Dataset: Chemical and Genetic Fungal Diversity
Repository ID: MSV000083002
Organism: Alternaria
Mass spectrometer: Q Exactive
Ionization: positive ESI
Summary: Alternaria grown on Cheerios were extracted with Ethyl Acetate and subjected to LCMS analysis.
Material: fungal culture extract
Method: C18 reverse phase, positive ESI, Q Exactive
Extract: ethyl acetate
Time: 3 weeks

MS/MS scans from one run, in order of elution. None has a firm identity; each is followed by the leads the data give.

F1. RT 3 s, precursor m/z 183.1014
183.1013 1.00 C10H15O3+ (precursor)
123.0439 0.16 C7H7O2+ (C3H8O lost)
113.9635 0.15
165.0908 0.12 C10H13O2+ (H2O lost)
111.0439 0.12 C6H7O2+ (C4H8O lost)
131.9741 0.07
139.0752 0.07 C8H11O2+ (C2H4O lost)
125.0596 0.06 C7H9O2+ (C3H6O lost)
95.0854 0.06 C7H11+ (C3H4O3 lost)
123.0802 0.05 C8H11O+ (C2H4O2 lost)
Ion C10H15O3+, likely [M+H]+ of C10H14O3; structure open.

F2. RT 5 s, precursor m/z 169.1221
123.0439 1.00
81.0698 0.83 C6H9+ (C4H8O2 lost)
95.0854 0.55 C7H11+ (C3H6O2 lost)
67.0543 0.53 C5H7+
95.0490 0.52 C6H7O+ (C4H10O lost)
109.1011 0.39 C8H13+ (C2H4O2 lost)
141.0545 0.32
123.0802 0.31 C8H11O+ (C2H6O lost)
133.1010 0.31 C10H13+ (2 H2O lost)
151.1115 0.25 C10H15O+ (H2O lost)
Ion formula C10H17O2+; adduct and structure open.

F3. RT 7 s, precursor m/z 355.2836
81.0699 1.00 C6H9+
95.0855 0.90 C7H11+
263.2365 0.63 C18H31O+ (C3H8O3 lost)
109.1011 0.57 C8H13+
245.2264 0.57 C18H29+
67.0543 0.53 C5H7+
121.1010 0.43 C9H13+
83.0854 0.40 C6H11+
123.1167 0.38 C9H15+
135.1169 0.32 C10H15+
Ion C21H39O4+, likely [M+H]+ of C21H38O4; structure open.

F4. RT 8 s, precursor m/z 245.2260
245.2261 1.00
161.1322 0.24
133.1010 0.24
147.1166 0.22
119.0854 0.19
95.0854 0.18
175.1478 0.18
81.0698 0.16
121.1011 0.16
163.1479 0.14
Small ions: 163.1479 C12H19+, 161.1322 C12H17+, 147.1166 C11H15+, 133.1010 C10H13+, 121.1011 C9H13+, 119.0854 C9H11+, 95.0854 C7H11+, 81.0698 C6H9+.

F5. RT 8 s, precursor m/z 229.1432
109.1011 1.00 C8H13+
67.0543 0.57 C5H7+
229.1435 0.47 C12H21O4+ (precursor)
173.1172 0.35 C9H17O3+ (C3H4O lost)
115.9639 0.34
57.0701 0.24 C4H9+
133.9745 0.18
95.0854 0.17 C7H11+
81.0698 0.17 C6H9+
69.0699 0.16 C5H9+
Ion C12H21O4+, likely [M+H]+ of C12H20O4; structure open.

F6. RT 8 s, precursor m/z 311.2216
293.2086 1.00
81.0699 0.91 C6H9+
67.0543 0.86 C5H7+
292.2268 0.71
95.0854 0.70 C7H11+
69.0699 0.65 C5H9+
83.0854 0.57 C6H11+
71.0855 0.57 C5H11+
57.0701 0.53 C4H9+
97.1011 0.53 C7H13+
Ion formula C18H31O4+; adduct and structure open.

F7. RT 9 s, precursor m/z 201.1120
165.0909 1.00 C10H13O2+ (2 H2O lost)
183.1021 0.60 C10H15O3+ (H2O lost)
201.1123 0.46 C10H17O4+ (precursor)
158.0811 0.41
57.0701 0.40 C4H9+
79.0542 0.38 C6H7+
93.0698 0.37 C7H9+
137.0960 0.37 C9H13O+ (CH2O2 + H2O lost)
119.0854 0.33 C9H11+ (CH6O4 lost)
81.0698 0.31 C6H9+
Ion C10H17O4+, likely [M+H]+ of C10H16O4; structure open.

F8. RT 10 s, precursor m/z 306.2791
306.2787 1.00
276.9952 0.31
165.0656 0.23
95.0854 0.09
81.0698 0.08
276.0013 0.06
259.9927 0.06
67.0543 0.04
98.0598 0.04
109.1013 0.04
Tentative composition C20H36NO+.

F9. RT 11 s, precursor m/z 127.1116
81.0334 1.00
81.0698 0.62 C6H9+ (C2H6O lost)
109.0283 0.59
67.0543 0.54 C5H7+ (C3H8O lost)
109.1010 0.31 C8H13+ (H2O lost)
85.0647 0.23 C5H9O+ (C3H6 lost)
57.0337 0.23 C3H5O+ (C5H10 lost)
71.0491 0.22 C4H7O+ (C4H8 lost)
109.0646 0.20
57.0701 0.18 C4H9+ (C4H6O lost)
Ion C8H15O+, likely [M+H]+ of C8H14O; structure open.

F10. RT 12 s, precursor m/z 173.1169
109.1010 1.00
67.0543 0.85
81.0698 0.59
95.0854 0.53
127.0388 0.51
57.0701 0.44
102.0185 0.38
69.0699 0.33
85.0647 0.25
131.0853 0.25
Neutral losses: CH2O2 + H2O to 109.1010. Small ions: 109.1010 C8H13+, 95.0854 C7H11+, 85.0647 C5H9O+, 81.0698 C6H9+, 69.0699 C5H9+, 67.0543 C5H7+, 57.0701 C4H9+.

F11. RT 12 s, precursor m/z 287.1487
113.0595 1.00 C6H9O2+
269.0804 0.39
165.0545 0.16
57.0701 0.15 C4H9+
174.9613 0.13
71.0854 0.07 C5H11+
69.0335 0.07 C4H5O+
259.0602 0.06
139.0059 0.06
95.0854 0.06 C7H11+
[M+H]+ of C14H22O6; best candidate, uncertain: C=C(C)C(=O)OCCOCCOCCOC(=O)C(=C)C.
Structure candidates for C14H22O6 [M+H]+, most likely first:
- 56% C=C(C)C(=O)OCCOCCOCCOC(=O)C(=C)C
- 44% other

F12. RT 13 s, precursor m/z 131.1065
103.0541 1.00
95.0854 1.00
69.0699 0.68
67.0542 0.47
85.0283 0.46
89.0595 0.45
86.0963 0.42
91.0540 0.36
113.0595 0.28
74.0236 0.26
Neutral losses: 2 H2O to 95.0854, C3H6 to 89.0595. Small ions: 89.0595 C4H9O2+, 86.0963 C5H12N+, 69.0699 C5H9+. Possible markers: 89.0595 (polyethylene glycol unit), 86.0963 (leucine or isoleucine immonium).

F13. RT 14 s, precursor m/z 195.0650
137.0594 1.00 C8H9O2+ (C2H2O2 lost)
109.0646 0.42 C7H9O+ (C3H2O3 lost)
81.0697 0.40 C6H9+
153.0906 0.35
125.0231 0.20 C6H5O3+ (C4H6O lost)
181.0855 0.17
142.0496 0.16
139.0387 0.13 C7H7O3+ (C3H4O lost)
133.0645 0.12 C9H9O+ (CH2O3 lost)
151.0750 0.12 C9H11O2+ (CO2 lost)
Ion C10H11O4+, likely [M+H]+ of C10H10O4; structure open.

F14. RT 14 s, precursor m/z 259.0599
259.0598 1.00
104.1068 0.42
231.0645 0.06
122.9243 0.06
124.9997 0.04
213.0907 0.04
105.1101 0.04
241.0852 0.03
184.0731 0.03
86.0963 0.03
Ion formula C14H11O5+; adduct and structure open. A better scan would help confirm this.

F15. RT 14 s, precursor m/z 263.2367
263.2366 1.00 C18H31O+ (precursor)
143.0188 0.72
161.0293 0.59
245.2261 0.57 C18H29+ (H2O lost)
95.0854 0.48 C7H11+
81.0698 0.47 C6H9+
109.1011 0.36 C8H13+
80.9478 0.26
67.0543 0.25 C5H7+
123.1167 0.24 C9H15+
Ion formula C18H31O+; adduct and structure open.

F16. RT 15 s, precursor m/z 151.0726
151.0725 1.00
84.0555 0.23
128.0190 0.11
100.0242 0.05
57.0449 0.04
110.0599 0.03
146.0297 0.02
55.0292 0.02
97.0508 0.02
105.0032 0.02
Small ions: 110.0599 C6H8NO+, 97.0508 C3H5N4+, 84.0555 C3H6N3+, 57.0449 C2H5N2+.

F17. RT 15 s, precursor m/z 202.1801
202.1799 1.00 C11H24NO2+ (precursor)
102.0912 0.33 C5H12NO+
62.0602 0.12 C2H8NO+
139.0725 0.07
86.0963 0.03 C5H12N+
123.1167 0.02 C9H15+ (C2H9NO2 lost)
146.1174 0.02 C7H16NO2+ (C4H8 lost)
85.0646 0.02 C5H9O+
Likely 4-Hydroxy-1-(2-hydroxyethyl)-2,2,6,6-tetramethylpiperidine, CC1(C)CC(O)CC(C)(C)N1CCO (C11H23NO2, [M+H]+). Class: Piperidines.
Structure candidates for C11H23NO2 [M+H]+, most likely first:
- 76% 4-Hydroxy-1-(2-hydroxyethyl)-2,2,6,6-tetramethylpiperidine, CC1(C)CC(O)CC(C)(C)N1CCO
- 4% 1-(2-hydroxyethyl)-2,2,5,6-tetramethylpiperidin-4-ol, CC1C(O)CC(C)(C)N(CCO)C1C
- 4% 1-(2-hydroxyethyl)-2,2,5,5-tetramethylpiperidin-4-ol, CC1(C)CN(CCO)C(C)(C)CC1O
- 16% other

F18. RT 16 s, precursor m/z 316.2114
316.2112 1.00 C16H30NO5+ (precursor)
216.1228 0.71 C10H18NO4+
176.0915 0.20 C7H14NO4+
159.0650 0.14 C7H11O4+
116.1068 0.13 C6H14NO+
123.1167 0.11 C9H15+
102.0912 0.10 C5H12NO+
118.0861 0.06 C5H12NO2+
85.0647 0.05 C5H9O+
84.0807 0.04 C5H10N+
[M+H]+ of C16H29NO5; best candidate, uncertain: COC(=O)CCC(=O)OCCN1C(C)(C)CC(O)CC1(C)C.
Structure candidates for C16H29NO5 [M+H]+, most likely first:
- 64% COC(=O)CCC(=O)OCCN1C(C)(C)CC(O)CC1(C)C
- 6% C=C(CC(=O)OC)OOCCN1C(C)(C)CC(O)CC1(C)C
- 3% COC(=O)CCC(=O)OCCN1C(C)(C)CCC(O)C1(C)C
- 27% other

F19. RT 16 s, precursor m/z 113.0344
113.0344 1.00 C4H5N2O2+ (precursor)
70.0287 0.23 C3H4NO+ (HNCO lost)
96.0079 0.13 C4H2NO2+ (NH3 lost)
69.0335 0.10
95.0239 0.04 C4H3N2O+ (H2O lost)
67.0543 0.03
95.0491 0.02
96.0807 0.02
70.0651 0.02
72.9371 0.02
Likely Uracil, O=c1cc[nH]c(=O)[nH]1 (C4H4N2O2, [M+H]+). Class: Diazines.
Structure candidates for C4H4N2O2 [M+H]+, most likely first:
- 78% Uracil, O=c1cc[nH]c(=O)[nH]1
- 22% other

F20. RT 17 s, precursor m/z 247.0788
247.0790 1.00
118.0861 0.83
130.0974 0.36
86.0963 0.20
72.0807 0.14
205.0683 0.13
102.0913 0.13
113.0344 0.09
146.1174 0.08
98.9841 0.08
Neutral losses: C2H2O to 205.0683. Small ions: 113.0344 C4H5N2O2+, 72.0807 C4H10N+.

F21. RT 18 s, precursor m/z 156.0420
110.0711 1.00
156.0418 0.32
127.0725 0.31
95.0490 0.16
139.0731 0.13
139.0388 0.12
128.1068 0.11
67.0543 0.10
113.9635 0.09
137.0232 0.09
Tentative composition C3H11NO4P+. This spectrum alone may not be enough to confirm it. Much of the strong signal is not assigned to this ion.

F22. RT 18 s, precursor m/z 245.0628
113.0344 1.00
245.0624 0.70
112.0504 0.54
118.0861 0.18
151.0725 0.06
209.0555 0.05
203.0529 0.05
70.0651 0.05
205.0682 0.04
Tentative composition C8H14NaO7+. Another ion of the same compound would help confirm this.

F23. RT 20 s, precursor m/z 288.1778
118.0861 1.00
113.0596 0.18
Small ions: 118.0861 C5H12NO2+.

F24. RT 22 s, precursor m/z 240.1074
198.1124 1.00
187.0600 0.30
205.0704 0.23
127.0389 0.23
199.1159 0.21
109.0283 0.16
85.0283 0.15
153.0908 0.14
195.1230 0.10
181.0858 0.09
Ion C8H18NO7+, likely [M+NH4]+ of C8H14O7; structure open.

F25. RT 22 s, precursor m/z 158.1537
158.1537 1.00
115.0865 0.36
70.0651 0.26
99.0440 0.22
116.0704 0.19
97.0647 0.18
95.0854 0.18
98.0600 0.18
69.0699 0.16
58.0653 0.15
Tentative composition C9H20NO+.

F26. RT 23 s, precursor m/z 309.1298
139.0725 1.00
136.0617 0.83 C5H6N5+
151.0725 0.70
309.1306 0.63 C12H17N6O4+ (precursor)
127.0725 0.23
183.0988 0.21 C6H11N6O+
171.0987 0.18
268.1035 0.12 C10H14N5O4+ (C2H3N lost)
265.1071 0.05
Ion C12H17N6O4+, likely [M+H]+ of C12H16N6O4; structure open. A better scan would help confirm this.
Structure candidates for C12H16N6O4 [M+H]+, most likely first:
- 22% NECA, CCNC(=O)C1OC(n2cnc3c(N)ncnc32)C(O)C1O
- 78% other

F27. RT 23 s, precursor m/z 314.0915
136.0617 1.00 C5H6N5+ protonated adenine
97.0284 0.47 C5H5O2+
118.0861 0.18 C5H12NO2+
314.0917 0.13 C11H16N5O4S+ (precursor)
164.0564 0.05 C6H6N5O+
296.0812 0.05 C11H14N5O3S+ (H2O lost)
211.0711 0.04 C9H11N2O4+
Likely 5'-Deoxy-5'-(methylsulfinyl)adenosine, C[S+]([O-])CC1OC(n2cnc3c(N)ncnc32)C(O)C1O (C11H15N5O4S, [M+H]+). Class: 5'-deoxyribonucleosides.
Structure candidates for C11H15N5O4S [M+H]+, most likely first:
- 71% 5'-Deoxy-5'-(methylsulfinyl)adenosine, C[S+]([O-])CC1OC(n2cnc3c(N)ncnc32)C(O)C1O
- 29% other

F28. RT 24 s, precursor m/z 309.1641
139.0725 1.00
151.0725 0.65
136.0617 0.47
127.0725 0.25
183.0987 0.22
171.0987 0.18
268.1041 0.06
Tentative composition C12H25N2O7+. A better scan would help confirm this.

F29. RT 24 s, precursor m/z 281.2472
136.0618 1.00
83.0855 0.72 C6H11+
69.0699 0.70 C5H9+
97.1012 0.68 C7H13+
95.0855 0.48 C7H11+
245.2262 0.46 C18H29+ (2 H2O lost)
81.0699 0.46 C6H9+
263.2367 0.35 C18H31O+ (H2O lost)
109.1011 0.34 C8H13+
111.1167 0.32 C8H15+
Ion formula C18H33O2+; adduct and structure open. Class: Fatty Acyls.

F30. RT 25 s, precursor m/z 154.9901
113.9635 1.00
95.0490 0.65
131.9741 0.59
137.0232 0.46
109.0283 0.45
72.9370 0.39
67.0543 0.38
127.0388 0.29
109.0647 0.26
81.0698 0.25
Reads as iron adduct ion (FeC4H7N2O+). A better scan would help confirm this.

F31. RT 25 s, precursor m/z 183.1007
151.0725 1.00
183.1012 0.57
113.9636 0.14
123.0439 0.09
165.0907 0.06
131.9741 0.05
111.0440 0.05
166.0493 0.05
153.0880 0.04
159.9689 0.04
Ion formula C10H15O3+; adduct and structure open. A better scan would help confirm this. Much of the strong signal is not assigned to this ion.

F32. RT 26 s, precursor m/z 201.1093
139.0725 1.00
151.0725 0.69
183.0991 0.11 C6H11N6O+ (H2O lost)
201.1090 0.09 C6H13N6O2+ (precursor)
114.0660 0.07 C4H8N3O+ (C2H5N3O lost)
102.0912 0.07
169.0831 0.07
165.0909 0.06
142.0497 0.05
182.0918 0.05
Ion C6H13N6O2+, likely [M+H]+ of C6H12N6O2; structure open.
Structure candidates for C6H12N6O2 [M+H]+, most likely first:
- 24% COCNc1nc(N)nc(NCO)n1
- 76% other

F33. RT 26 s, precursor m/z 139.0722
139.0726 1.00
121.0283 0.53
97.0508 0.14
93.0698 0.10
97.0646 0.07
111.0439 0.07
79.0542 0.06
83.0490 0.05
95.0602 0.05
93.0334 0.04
Ion formula C4H7N6+; adduct and structure open. A better scan would help confirm this.

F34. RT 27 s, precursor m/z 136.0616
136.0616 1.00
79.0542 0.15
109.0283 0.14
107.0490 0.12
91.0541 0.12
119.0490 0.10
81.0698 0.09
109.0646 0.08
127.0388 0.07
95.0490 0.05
Tentative composition C5H6N5+.
